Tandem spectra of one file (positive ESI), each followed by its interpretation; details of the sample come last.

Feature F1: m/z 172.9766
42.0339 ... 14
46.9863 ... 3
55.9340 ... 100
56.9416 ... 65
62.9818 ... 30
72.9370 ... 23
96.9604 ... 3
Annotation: Likely inorganic or metal-containing ion. Estimated probability 0.80. Eluted at 5.7 min.

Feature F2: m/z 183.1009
41.0379 ... 55 <C3H5+ (loss of C7H10O3)>
55.0172 ... 71 <C3H3O+ (loss of C7H12O2)>
55.0531 ... 37
56.9417 ... 100
57.0330 ... 11 <C3H5O+ (loss of C7H10O2)>
66.0466 ... 31
67.0539 ... 76 <C5H7+ (loss of C5H8O3)>
69.0332 ... 33 <C4H5O+ (loss of C6H10O2)>
77.0380 ... 28 <C6H5+ (loss of C4H10O3)>
128.0631 ... 24
Annotation: Ion formula C10H15O3+; adduct and structure open. Estimated probability 1.00. Eluted at 5.7 min.

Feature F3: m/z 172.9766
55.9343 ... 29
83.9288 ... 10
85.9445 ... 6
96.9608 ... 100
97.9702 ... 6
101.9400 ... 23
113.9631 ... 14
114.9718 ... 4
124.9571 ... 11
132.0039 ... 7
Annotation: Likely inorganic or metal-containing ion. Estimated probability 0.80. Eluted at 5.7 min.

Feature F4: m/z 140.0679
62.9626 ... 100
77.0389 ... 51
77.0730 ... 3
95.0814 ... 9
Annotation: Tentative composition C5H11NNaO2+. A better scan would help confirm this. Much of the strong signal is not assigned to this ion. Eluted at 5.7 min.

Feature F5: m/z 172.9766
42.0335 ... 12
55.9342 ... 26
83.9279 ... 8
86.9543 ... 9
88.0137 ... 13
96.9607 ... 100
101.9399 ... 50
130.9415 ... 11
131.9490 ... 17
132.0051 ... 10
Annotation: Likely inorganic or metal-containing ion. Estimated probability 0.80. Eluted at 5.7 min.

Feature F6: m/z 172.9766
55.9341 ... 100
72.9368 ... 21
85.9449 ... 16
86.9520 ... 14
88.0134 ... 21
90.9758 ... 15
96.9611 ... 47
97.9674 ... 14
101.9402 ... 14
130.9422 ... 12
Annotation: Likely inorganic or metal-containing ion. Estimated probability 0.80. Eluted at 5.7 min.

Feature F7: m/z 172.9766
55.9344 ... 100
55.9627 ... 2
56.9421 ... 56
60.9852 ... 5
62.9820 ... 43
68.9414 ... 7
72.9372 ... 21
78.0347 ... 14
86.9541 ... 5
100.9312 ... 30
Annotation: Likely inorganic or metal-containing ion. Estimated probability 0.80. Eluted at 5.7 min.

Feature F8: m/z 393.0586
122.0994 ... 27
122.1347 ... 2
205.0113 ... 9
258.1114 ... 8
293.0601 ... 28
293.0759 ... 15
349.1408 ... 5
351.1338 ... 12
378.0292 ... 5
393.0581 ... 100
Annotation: Tentative composition C19H14NaO8+. A better scan would help confirm this. Eluted at 5.7 min.

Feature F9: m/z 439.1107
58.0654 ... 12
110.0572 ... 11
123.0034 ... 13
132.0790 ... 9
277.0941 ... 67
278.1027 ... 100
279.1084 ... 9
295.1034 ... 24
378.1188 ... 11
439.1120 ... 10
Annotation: Fragments with one fitting formula: 58.0654 C3H8N+. Tentative formulas, best first: C20H20N2NaO8+ (score 0.39, explains 79%). Eluted at 5.7 min.

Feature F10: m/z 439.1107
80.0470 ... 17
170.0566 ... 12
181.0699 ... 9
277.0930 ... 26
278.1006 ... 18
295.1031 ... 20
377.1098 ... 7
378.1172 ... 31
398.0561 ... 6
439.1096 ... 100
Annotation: Tentative formulas, best first: C20H20N2NaO8+ (score 0.46, explains 82%). Eluted at 5.8 min.

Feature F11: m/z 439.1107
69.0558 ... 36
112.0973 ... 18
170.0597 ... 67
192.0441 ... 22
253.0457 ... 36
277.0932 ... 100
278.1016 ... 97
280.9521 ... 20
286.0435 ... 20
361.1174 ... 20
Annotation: Tentative formulas, best first: C20H20N2NaO8+ (score 0.39, explains 63%). Eluted at 5.8 min.

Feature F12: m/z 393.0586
109.0295 ... 97
121.0282 ... 87 <C7H5O2+>
163.0380 ... 35 <C9H7O3+>
233.0419 ... 51
243.8791 ... 40
247.0222 ... 69
261.0379 ... 72 <C13H9O6+ (loss of C6H5NaO2)>
273.0401 ... 78 <C14H9O6+ (loss of C5H5NaO2)>
287.0515 ... 67
347.0749 ... 100
Annotation: Tentative composition C19H14NaO8+. A better scan would help confirm this. Estimated probability 0.72. Eluted at 5.8 min.

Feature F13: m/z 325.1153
134.0567 ... 3 <C6H9NNaO+ (loss of C10H9NO3)>
197.0449 ... 24 <C10H8NNaO2+•>
251.0926 ... 2
264.1247 ... 4
280.1177 ... 6
281.1264 ... 16 <C15H18N2NaO2+ (loss of CO2)>
292.1164 ... 7
307.1037 ... 3 <C16H16N2NaO3+ (loss of H2O)>
308.1127 ... 75 <C16H17N2NaO3+•>
325.1167 ... 100 <C16H18N2NaO4+ (precursor)>
Annotation: Tentative composition C16H18N2NaO4+. Estimated probability 0.58. Eluted at 5.8 min.

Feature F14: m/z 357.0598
123.0418 ... 9
138.9794 ... 12
146.0589 ... 12
165.0674 ... 11
213.0548 ... 16 <C13H9O3+ (loss of C5H4O5)>
240.0433 ... 10
241.0482 ... 35 <C14H9O4+ (loss of C4H4O4)>
255.0310 ... 9
269.0469 ... 15
297.0392 ... 100 <C16H9O6+ (loss of C2H4O2)>
Annotation: Tentative composition C18H13O8+. A better scan would help confirm this. Estimated probability 0.88. Eluted at 5.8 min.

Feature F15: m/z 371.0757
209.0576 ... 3
283.1408 ... 2
301.0705 ... 10 <C16H13O6+ (loss of C3H2O2)>
310.0453 ... 5 <C17H10O6+•>
315.0849 ... 15 <C17H15O6+ (loss of C2O2)>
329.0638 ... 5 <C17H13O7+ (loss of C2H2O)>
338.0438 ... 3
343.0804 ... 17 <C18H15O7+ (loss of CO)>
356.0502 ... 9
371.0757 ... 100 <C19H15O8+ (precursor)>
Annotation: Likely formula C19H14O8 ([M+H]+, ion C19H15O8+). A better scan would help confirm this. Estimated probability 0.81. Eluted at 5.8 min.

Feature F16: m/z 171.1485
46.0644 ... 23 <C2H8N+ (loss of C7H11NO)>
55.0528 ... 8
72.0447 ... 63 <C3H6NO+ (loss of C6H13N)>
88.8934 ... 7
88.9821 ... 7
89.0703 ... 65 <C3H9N2O+ (loss of C6H10)>
99.9457 ... 21
122.9689 ... 12
130.0078 ... 24
171.1476 ... 100 <C9H19N2O+ (precursor)>
Annotation: Likely formula C9H18N2O ([M+H]+, ion C9H19N2O+). Likely class: Organic carbonic acids and derivatives. A better scan would help confirm this. Estimated probability 0.92. Eluted at 5.8 min.
Candidates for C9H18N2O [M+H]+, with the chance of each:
  3-Cyclohexyl-1,1-dimethylurea, CN(C)C(=O)NC1CCCCC1: 0.35
  something else: 0.65

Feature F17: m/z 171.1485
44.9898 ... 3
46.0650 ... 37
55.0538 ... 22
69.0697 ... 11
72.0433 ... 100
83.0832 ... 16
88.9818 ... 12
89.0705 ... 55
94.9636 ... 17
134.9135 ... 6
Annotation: Ion formula C9H19N2O+; adduct and structure open. A better scan would help confirm this. Eluted at 5.8 min.

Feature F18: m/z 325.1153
110.0712 ... 14
134.0571 ... 25 <C6H9NNaO+ (loss of C10H9NO3)>
169.0482 ... 10
197.0439 ... 100 <C10H8NNaO2+•>
264.1255 ... 21
279.1121 ... 9
280.1176 ... 41 <C15H17N2NaO2+•>
292.1174 ... 43
308.1128 ... 36 <C16H17N2NaO3+•>
325.1174 ... 14 <C16H18N2NaO4+ (precursor)>
Annotation: Tentative composition C16H18N2NaO4+. Estimated probability 0.58. Eluted at 5.8 min.

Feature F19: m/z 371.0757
295.1085 ... 3
300.9085 ... 3
301.0711 ... 7 <C16H13O6+ (loss of C3H2O2)>
315.0851 ... 5 <C17H15O6+ (loss of C2O2)>
328.0585 ... 4 <C17H12O7+•>
335.1385 ... 4
338.0410 ... 6 <C18H10O7+•>
343.0806 ... 11 <C18H15O7+ (loss of CO)>
356.0526 ... 11 <C18H12O8+•>
371.0758 ... 100 <C19H15O8+ (precursor)>
Annotation: Tentative composition C19H15O8+. Estimated probability 0.89. Eluted at 5.8 min.

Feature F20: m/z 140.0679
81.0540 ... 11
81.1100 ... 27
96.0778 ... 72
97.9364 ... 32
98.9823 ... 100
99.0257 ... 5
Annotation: Tentative composition C5H11NNaO2+. A better scan would help confirm this. Much of the strong signal is not assigned to this ion. Eluted at 5.9 min.

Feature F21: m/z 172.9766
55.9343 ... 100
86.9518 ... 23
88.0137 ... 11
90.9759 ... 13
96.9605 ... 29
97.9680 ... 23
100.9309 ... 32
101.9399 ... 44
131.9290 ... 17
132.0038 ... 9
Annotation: Likely inorganic or metal-containing ion. Estimated probability 0.80. Eluted at 5.9 min.

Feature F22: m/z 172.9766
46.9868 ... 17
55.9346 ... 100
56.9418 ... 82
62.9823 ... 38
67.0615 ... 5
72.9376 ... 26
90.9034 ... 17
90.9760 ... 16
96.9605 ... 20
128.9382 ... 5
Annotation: Likely inorganic or metal-containing ion. Estimated probability 0.80. Eluted at 5.9 min.

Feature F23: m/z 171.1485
46.0650 ... 59 <C2H8N+ (loss of C7H11NO)>
47.0676 ... 19
72.0436 ... 62 <C3H6NO+ (loss of C6H13N)>
75.0259 ... 11
89.0706 ... 85 <C3H9N2O+ (loss of C6H10)>
94.9660 ... 34
99.9434 ... 16
111.9684 ... 22
130.0075 ... 24
171.1494 ... 100 <C9H19N2O+ (precursor)>
Annotation: Likely formula C9H18N2O ([M+H]+, ion C9H19N2O+). Likely class: Organic carbonic acids and derivatives. A better scan would help confirm this. Estimated probability 0.91. Eluted at 5.9 min.
Candidates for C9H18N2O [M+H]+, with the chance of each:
  3-Cyclohexyl-1,1-dimethylurea, CN(C)C(=O)NC1CCCCC1: 0.35
  something else: 0.65

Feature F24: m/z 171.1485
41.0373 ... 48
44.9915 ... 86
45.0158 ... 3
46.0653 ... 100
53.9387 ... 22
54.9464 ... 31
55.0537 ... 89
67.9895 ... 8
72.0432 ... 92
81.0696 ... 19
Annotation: Ion formula C9H19N2O+; adduct and structure open. A better scan would help confirm this. Eluted at 5.9 min.

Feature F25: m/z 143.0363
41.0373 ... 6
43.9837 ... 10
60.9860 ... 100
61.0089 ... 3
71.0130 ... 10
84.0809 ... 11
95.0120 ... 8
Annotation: Unassigned. Eluted at 5.9 min.

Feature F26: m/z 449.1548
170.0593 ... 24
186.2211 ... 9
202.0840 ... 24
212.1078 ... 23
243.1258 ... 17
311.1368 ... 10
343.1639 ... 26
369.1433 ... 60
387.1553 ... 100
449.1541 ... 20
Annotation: No confident match or formula. Eluted at 5.9 min.

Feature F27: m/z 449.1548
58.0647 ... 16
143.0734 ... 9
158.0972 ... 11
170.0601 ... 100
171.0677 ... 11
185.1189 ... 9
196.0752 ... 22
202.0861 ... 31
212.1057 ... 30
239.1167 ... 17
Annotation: Fragments with one fitting formula: 58.0647 C3H8N+. Eluted at 5.9 min.

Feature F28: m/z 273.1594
55.0178 ... 44 <C3H3O+>
129.0699 ... 32 <C10H9+ (loss of C6H12N2O2)>
130.0644 ... 40 <C9H8N+ (loss of C7H13NO2)>
144.0797 ... 43 <C10H10N+ (loss of C6H11NO2)>
156.0803 ... 94 <C11H10N+ (loss of C5H11NO2)>
171.0908 ... 100 <C11H11N2+ (loss of C5H10O2)>
173.1076 ... 31 <C11H13N2+ (loss of C5H8O2)>
181.0869 ... 33
184.1124 ... 35 <C13H14N+ (loss of C3H7NO2)>
196.1112 ... 85 <C14H14N+ (loss of C2H7NO2)>
Annotation: Likely formula C16H20N2O2 ([M+H]+, ion C16H21N2O2+). Estimated probability 0.77. Eluted at 6.0 min.
Candidates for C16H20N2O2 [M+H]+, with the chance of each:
  CC(C)=CCc1cccc2[nH]cc(CC(N)C(=O)O)c12: 0.10
  CC(C)CC1NC(C(=O)O)Cc2c1[nH]c1ccccc21: 0.04
  CCCC1NC(C(=O)OC)Cc2c1[nH]c1ccccc21: 0.03
  something else: 0.83

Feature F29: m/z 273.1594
69.0698 ... 25 <C5H9+>
131.0719 ... 24 <C9H9N+•>
144.0783 ... 29
154.0653 ... 45 <C11H8N+ (loss of C5H13NO2)>
156.0808 ... 39 <C11H10N+ (loss of C5H11NO2)>
164.0544 ... 26
171.0890 ... 41
188.0705 ... 35 <C11H10NO2+ (loss of C5H11N)>
196.1112 ... 100 <C14H14N+ (loss of C2H7NO2)>
238.1217 ... 33 <C16H16NO+ (loss of H2O + NH3)>
Annotation: Tentative composition C16H21N2O2+. Estimated probability 0.80. Eluted at 6.0 min.
Candidates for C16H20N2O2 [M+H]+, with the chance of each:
  CC(C)=CCc1cccc2[nH]cc(CC(N)C(=O)O)c12: 0.32
  7-(3-methylbut-2-enyl)-tryptophan, CC(C)=CCc1cccc2c(CC(N)C(=O)O)c[nH]c12: 0.16
  CC(C)=CCc1[nH]c2ccccc2c1CC(N)C(=O)O: 0.07
  something else: 0.45

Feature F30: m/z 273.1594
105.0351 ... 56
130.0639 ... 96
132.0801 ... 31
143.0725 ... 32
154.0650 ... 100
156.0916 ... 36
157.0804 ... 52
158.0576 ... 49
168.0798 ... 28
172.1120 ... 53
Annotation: Likely formula C16H20N2O2 ([M+H]+, ion C16H21N2O2+). Eluted at 6.0 min.

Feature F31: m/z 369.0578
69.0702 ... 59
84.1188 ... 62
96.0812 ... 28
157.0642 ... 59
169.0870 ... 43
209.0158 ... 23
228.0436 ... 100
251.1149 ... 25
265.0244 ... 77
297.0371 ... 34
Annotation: Ion formula C17H14NaO8+; adduct and structure open. Another ion of the same compound would help confirm this. Eluted at 6.0 min.

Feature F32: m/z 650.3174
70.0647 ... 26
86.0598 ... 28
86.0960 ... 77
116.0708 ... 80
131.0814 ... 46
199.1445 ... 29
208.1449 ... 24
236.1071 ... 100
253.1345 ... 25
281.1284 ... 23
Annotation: Fragments with one fitting formula: 131.0814 C5H11N2O2+, 116.0708 C5H10NO2+, 86.0960 C5H12N+, 86.0598 C4H8NO+, 70.0647 C4H8N+. Commonly read as 86.0960 (leucine or isoleucine immonium), 70.0647 (proline immonium), though other structures fit. Tentative formulas, best first: C34H44N5O8+ (score 0.11, explains 95%). Eluted at 6.0 min.

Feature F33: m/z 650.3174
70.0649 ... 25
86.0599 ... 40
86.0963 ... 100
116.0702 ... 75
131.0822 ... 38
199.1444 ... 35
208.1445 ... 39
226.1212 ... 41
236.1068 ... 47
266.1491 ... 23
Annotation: Fragments with one fitting formula: 116.0702 C5H10NO2+, 86.0963 C5H12N+, 86.0599 C4H8NO+, 70.0649 C4H8N+. Commonly read as 86.0963 (leucine or isoleucine immonium), 70.0649 (proline immonium), though other structures fit. Eluted at 6.1 min.

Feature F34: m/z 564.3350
122.0268 ... 74 <C3H8NO2S+>
249.1646 ... 14 <C19H21+>
267.1735 ... 26 <C19H23O+>
285.1857 ... 21 <C19H25O2+>
301.1825 ... 11 <C16H29O3S+>
371.2733 ... 16 <C28H35+ (loss of C3H15NO6S)>
389.2844 ... 39 <C28H37O+ (loss of C3H13NO5S)>
407.2943 ... 100 <C28H39O2+ (loss of C3H11NO4S)>
425.3067 ... 11 <C25H45O3S+ (loss of C6H5NO3)>
564.3348 ... 11 <C31H50NO6S+ (precursor)>
Annotation: Tentative composition C31H50NO6S+. Estimated probability 0.57. Eluted at 6.1 min.

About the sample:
Organism: Aspergillus section Flavi
Mass spectrometer: Agilent Quadrupole Time-of-Flight LC/MS
Material: agar culture plugs
Extract: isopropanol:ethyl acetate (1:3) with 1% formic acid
Time: 7 days
Medium: Czapek yeast agar (CYA)
Project: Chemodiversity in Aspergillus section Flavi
